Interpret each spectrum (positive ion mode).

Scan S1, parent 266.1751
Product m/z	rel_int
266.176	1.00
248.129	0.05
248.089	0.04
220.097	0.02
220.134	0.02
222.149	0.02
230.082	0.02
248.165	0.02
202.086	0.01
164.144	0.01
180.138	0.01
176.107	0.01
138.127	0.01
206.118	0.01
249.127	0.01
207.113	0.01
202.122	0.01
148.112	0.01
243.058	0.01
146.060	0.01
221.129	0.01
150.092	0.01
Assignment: Tentative composition C15H24NO3+. tR 114 s.

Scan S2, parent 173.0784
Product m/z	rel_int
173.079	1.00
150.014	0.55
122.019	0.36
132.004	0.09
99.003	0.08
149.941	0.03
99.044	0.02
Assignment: Tentative composition C6H14NaO4+. tR 60 s.

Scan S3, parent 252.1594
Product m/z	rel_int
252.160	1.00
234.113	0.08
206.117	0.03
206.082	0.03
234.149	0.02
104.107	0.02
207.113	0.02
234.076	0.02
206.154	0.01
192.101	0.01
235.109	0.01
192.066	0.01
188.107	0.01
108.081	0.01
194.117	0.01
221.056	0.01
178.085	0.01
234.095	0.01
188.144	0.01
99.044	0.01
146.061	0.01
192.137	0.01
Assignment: Tentative composition C14H22NO3+. tR 107 s.

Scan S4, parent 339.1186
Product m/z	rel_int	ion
339.118	1.00	precursor
321.108	0.88	C15H17N2O6+
293.112	0.36
321.146	0.30
275.101	0.23	C11H17NO7+•
303.094	0.18
322.093	0.17	C15H16NO7+
159.081	0.13	C11H11O+
232.098	0.13	C13H14NO3+
279.098	0.13	C13H15N2O5+
277.118	0.12	C14H17N2O4+
276.087	0.12	C14H14NO5+
187.075	0.12	C12H11O2+
294.096	0.10
124.076	0.10	C7H10NO+
161.060	0.10	C10H9O2+
161.096	0.10	C11H13O+
293.146	0.10
173.096	0.09	C12H13O+
110.061	0.09	C6H8NO+
168.065	0.09	C8H10NO3+
157.101	0.09	C12H13+
Assignment: Tentative composition C15H19N2O7+. tR 107 s.

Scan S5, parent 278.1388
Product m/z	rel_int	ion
278.140	1.00	precursor
260.130	0.05
232.134	0.02	C14H18NO2+
260.094	0.02
232.097	0.02	C13H14NO3+
218.118	0.02	C13H16NO2+
261.125	0.01
216.138	0.01	C14H18NO+
206.117	0.01	C12H16NO2+
260.165	0.01
174.091	0.01	C11H12NO+
250.107	0.01	C13H16NO4+
200.106	0.01	C13H14NO+
190.085	0.01	C11H12NO2+
250.144	0.01	C14H20NO3+
232.061	0.01
160.112	0.01	C11H14N+
234.149	0.01	C14H20NO2+
146.097	0.01	C10H12N+
188.108	0.01	C12H14NO+
242.117	0.01	C15H16NO2+
192.100	0.01
Assignment: Composition C15H20NO4+; not identified further. tR 92 s.

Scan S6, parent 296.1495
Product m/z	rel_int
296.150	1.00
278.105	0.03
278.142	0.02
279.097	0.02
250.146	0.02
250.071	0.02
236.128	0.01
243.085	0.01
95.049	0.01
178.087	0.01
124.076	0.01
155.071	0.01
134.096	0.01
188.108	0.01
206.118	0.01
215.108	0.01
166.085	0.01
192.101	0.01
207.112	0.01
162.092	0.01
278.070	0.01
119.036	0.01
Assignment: Tentative composition C15H22NO5+. tR 60 s.

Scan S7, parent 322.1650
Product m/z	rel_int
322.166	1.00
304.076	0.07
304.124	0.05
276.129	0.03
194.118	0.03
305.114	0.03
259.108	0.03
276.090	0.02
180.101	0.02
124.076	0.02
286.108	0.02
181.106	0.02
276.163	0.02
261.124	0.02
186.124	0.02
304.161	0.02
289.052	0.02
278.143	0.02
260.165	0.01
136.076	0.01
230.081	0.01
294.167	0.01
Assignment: Composition C17H24NO5+; not identified further. This scan alone may not settle the call. tR 96 s.

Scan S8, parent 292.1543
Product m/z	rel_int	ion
292.156	1.00	precursor
274.109	0.02
275.105	0.02
246.112	0.01	C14H16NO3+
228.102	0.01	C14H14NO2+
232.098	0.01
110.060	0.01	C6H8NO+
274.147	0.01
260.112	0.01
237.054	0.01
248.130	0.01
190.086	0.01	C11H12NO2+
136.076	0.01	C8H10NO+
275.136	0.01
230.118	0.01	C14H16NO2+
202.122	0.01	C13H16NO+
192.138	0.01	C12H18NO+
242.101	0.01
126.055	0.01	C6H8NO2+
232.064	0.01
232.133	0.01	C14H18NO2+
97.028	0.01	C5H5O2+
Assignment: Ion C16H22NO4+, likely [M+H]+ of C16H21NO4; structure open. tR 73 s.
Possible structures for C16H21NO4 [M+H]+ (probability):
  COc1ccc(C2(O)CC3CC4(CC3C2)OCCO4)cn1: 6%
  4-cyano-4-(3,4-dimethoxyphenyl)-5-methylhexanoic acid, COc1ccc(C(C#N)(CCC(=O)O)C(C)C)cc1OC: 4%
  something else: 90%

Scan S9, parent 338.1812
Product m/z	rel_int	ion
160.097	1.00	C7H14NO3+
130.086	0.76	C6H12NO2+
320.172	0.71
174.112	0.59	C8H16NO3+
88.076	0.57	C4H10NO+
98.060	0.48	C5H8NO+
112.076	0.38	C6H10NO+
87.044	0.34	C4H7O2+
320.121	0.33
144.102	0.27	C7H14NO2+
113.060	0.26	C6H9O2+
101.060	0.23	C5H9O2+
95.049	0.23	C6H7O+
302.158	0.23
83.049	0.21	C5H7O+
162.113	0.21	C7H16NO3+
302.124	0.21
111.044	0.21	C6H7O2+
126.056	0.21	C6H8NO2+
100.076	0.20	C5H10NO+
110.060	0.20	C6H8NO+
118.086	0.19	C5H12NO2+
Assignment: Ion C14H28NO8+, likely [M+H]+ of C14H27NO8; structure open. tR 59 s.

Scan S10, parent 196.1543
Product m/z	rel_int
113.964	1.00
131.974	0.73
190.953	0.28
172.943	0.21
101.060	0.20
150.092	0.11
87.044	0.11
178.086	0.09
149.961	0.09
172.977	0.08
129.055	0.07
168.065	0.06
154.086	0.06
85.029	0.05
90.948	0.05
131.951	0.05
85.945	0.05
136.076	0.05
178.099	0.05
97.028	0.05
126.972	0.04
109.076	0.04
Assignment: Likely inorganic or metal-containing ion. This scan alone may not settle the call. tR 62 s.

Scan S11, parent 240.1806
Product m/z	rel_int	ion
195.123	1.00	C8H19O5+
89.060	0.49	C4H9O2+
133.086	0.30
222.149	0.09
177.112	0.07	C8H17O4+
222.076	0.07
107.070	0.06	C4H11O3+
223.108	0.06
194.118	0.05
151.096	0.05	C6H15O4+
222.113	0.05
Assignment: Ion C10H26NO5+, likely [M+NH4]+ of C10H22O5; structure open. This scan alone may not settle the call. tR 98 s.

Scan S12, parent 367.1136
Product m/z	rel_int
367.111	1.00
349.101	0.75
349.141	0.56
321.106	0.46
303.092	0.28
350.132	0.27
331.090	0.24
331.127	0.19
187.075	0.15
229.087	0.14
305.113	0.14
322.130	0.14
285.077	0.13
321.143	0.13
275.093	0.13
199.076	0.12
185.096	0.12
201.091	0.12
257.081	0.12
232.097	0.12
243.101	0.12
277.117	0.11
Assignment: Not annotated. tR 109 s.

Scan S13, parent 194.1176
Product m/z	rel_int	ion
194.117	1.00	precursor
135.044	0.49	C8H7O2+
170.973	0.06
107.049	0.04	C7H7O+
130.017	0.03
141.971	0.03
142.978	0.02
171.026	0.02
Assignment: Composition C11H16NO2+; not identified further. This scan alone may not settle the call. tR 64 s.

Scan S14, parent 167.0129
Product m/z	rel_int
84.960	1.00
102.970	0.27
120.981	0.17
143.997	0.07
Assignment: Likely inorganic or metal-containing ion. tR 66 s.

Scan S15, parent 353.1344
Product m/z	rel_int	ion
353.134	1.00	precursor
335.123	0.59	C16H19N2O6+
336.111	0.21
307.129	0.21	C15H19N2O5+
317.111	0.20
335.084	0.18
289.115	0.18
291.133	0.11	C15H19N2O4+
335.164	0.09
290.104	0.09
307.089	0.09
308.115	0.09
293.114	0.08	C14H17N2O5+
289.076	0.08
246.112	0.08	C14H16NO3+
201.091	0.07	C13H13O2+
152.071	0.07	C8H10NO2+
318.097	0.06	C16H16NO6+
204.103	0.06	C12H14NO2+
159.081	0.06	C11H11O+
171.118	0.06	C13H15+
243.102	0.06	C15H15O3+
Assignment: Tentative composition C16H21N2O7+. tR 115 s.

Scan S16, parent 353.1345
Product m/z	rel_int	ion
353.135	1.00	precursor
335.125	0.46	C16H19N2O6+
335.086	0.24
336.111	0.13
289.116	0.13	C12H19NO7+•
307.091	0.12
317.113	0.11	C16H17N2O5+
307.129	0.10	C15H19N2O5+
201.090	0.07
290.105	0.06
160.075	0.06	C10H10NO+
246.114	0.06	C14H16NO3+
291.134	0.05	C15H19N2O4+
264.088	0.05	C13H14NO5+
218.117	0.05	C13H16NO2+
215.070	0.05	C13H11O3+
293.114	0.05	C14H17N2O5+
137.060	0.05	C8H9O2+
335.163	0.04
203.106	0.04
215.106	0.04	C14H15O2+
275.102	0.04
Assignment: Tentative composition C16H21N2O7+. tR 88 s.

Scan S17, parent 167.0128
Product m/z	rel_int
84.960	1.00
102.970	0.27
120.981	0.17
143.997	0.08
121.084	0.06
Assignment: Likely inorganic or metal-containing ion. tR 92 s.

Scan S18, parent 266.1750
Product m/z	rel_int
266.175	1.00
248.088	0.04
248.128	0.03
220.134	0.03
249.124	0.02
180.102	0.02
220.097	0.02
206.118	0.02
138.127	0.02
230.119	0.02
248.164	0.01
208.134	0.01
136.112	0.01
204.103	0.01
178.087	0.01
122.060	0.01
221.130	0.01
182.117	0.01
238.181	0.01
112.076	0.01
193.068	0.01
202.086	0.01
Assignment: Tentative composition C15H24NO3+. tR 94 s.

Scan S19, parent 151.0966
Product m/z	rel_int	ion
89.060	1.00	C4H9O2+ from *CCOCCO
128.019	0.21
100.024	0.12
105.003	0.06
118.035	0.04
Assignment: Likely Triethylene glycol, OCCOCCOCCO (C6H14O4, [M+H]+). Class: Organooxygen compounds. tR 61 s.
Possible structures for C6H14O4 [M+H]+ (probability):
  Triethylene glycol, OCCOCCOCCO: 80%
  something else: 20%

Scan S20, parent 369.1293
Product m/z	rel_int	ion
351.119	1.00	C16H19N2O7+
369.130	0.75	precursor
305.109	0.39
333.105	0.34
323.124	0.32	C15H19N2O6+
352.105	0.29
287.093	0.22
309.109	0.20	C14H17N2O6+
306.099	0.19
334.094	0.16
307.129	0.16	C15H19N2O5+
262.108	0.15	C14H16NO4+
263.103	0.15	C13H15N2O4+
187.075	0.14	C12H11O2+
351.157	0.13
352.142	0.13
175.075	0.13	C11H11O2+
231.102	0.13	C14H15O3+
324.110	0.13
189.091	0.12	C12H13O2+
244.098	0.12	C14H14NO3+
259.097	0.12	C15H15O4+
Assignment: Composition C16H21N2O8+; not identified further. This scan alone may not settle the call. tR 115 s.

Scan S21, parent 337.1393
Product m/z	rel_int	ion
337.141	1.00	precursor
319.129	0.21	C16H19N2O5+
319.091	0.10
291.133	0.06	C15H19N2O4+
320.115	0.06
319.166	0.06
275.145	0.04
273.120	0.04	C12H19NO6+•
291.096	0.04
301.116	0.03
230.117	0.03	C14H16NO2+
293.153	0.03
273.088	0.02	C14H13N2O4+
302.102	0.02	C16H16NO5+
277.117	0.02
233.129	0.02	C13H17N2O2+
275.104	0.02
320.078	0.02
309.108	0.02	C14H17N2O6+
183.080	0.02	C13H11O+
110.060	0.02	C6H8NO+
173.096	0.02	C12H13O+
Assignment: Tentative composition C16H21N2O6+. tR 113 s.

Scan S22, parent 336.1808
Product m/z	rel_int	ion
336.181	1.00	precursor
180.102	0.15	C10H14NO2+
318.175	0.04
318.140	0.03
318.106	0.03
319.128	0.02
176.092	0.02	C7H14NO4+
319.096	0.01
291.137	0.01
274.110	0.01
202.086	0.01	C12H12NO2+
109.065	0.01	C7H9O+
160.075	0.01
292.163	0.01
301.119	0.01
124.075	0.01
220.134	0.01	C13H18NO2+
83.050	0.01	C5H7O+
138.055	0.01	C7H8NO2+
308.115	0.01
102.040	0.01
230.117	0.01	C14H16NO2+
Assignment: Tentative composition C18H26NO5+. This scan alone may not settle the call. tR 89 s.

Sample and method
Source given for the study: environmental samples
Instrument: Q Exactive
Sample: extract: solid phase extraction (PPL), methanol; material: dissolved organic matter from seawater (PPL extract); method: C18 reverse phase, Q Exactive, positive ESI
Title: Lab ETNP 2017 and 2018
Keywords: DOM, marine metabolomes
